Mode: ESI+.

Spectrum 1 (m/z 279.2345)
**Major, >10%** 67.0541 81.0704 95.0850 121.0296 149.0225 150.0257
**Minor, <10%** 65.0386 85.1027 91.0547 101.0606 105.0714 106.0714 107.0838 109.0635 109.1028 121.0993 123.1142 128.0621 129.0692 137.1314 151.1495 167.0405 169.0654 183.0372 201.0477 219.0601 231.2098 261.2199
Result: Fragments with one fitting formula: 67.0541 C5H7+. RT = 10.1 min

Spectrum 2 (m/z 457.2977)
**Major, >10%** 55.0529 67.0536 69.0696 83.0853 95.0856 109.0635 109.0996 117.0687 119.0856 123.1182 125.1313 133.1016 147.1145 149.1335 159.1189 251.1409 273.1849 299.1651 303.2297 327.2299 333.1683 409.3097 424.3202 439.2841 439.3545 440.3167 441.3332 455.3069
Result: Losses from the precursor: H2O to 439.2841. Fragments with one fitting formula: 133.1016 C10H13+, 125.1313 C9H17+, 119.0856 C9H11+, 95.0856 C7H11+, 83.0853 C6H11+, 69.0696 C5H9+, 67.0536 C5H7+. Tentative formulas, best first: C26H42NaO5+ (73% of fragment height). RT = 10.1 min

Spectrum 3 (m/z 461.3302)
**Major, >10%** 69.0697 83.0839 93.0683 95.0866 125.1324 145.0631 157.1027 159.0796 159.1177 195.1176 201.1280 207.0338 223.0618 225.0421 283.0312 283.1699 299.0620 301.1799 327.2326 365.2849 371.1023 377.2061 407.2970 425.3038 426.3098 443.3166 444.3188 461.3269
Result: Losses from the precursor: H2O to 443.3166, 2 H2O to 425.3038. Fragments with one fitting formula: 125.1324 C9H17+, 69.0697 C5H9+. RT = 10.1 min

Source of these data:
Species: Stachybotrys
Instrument: Xevo G2 Q-Tof
Dataset: Stachybotrys at
Keywords: spirolactans
Repository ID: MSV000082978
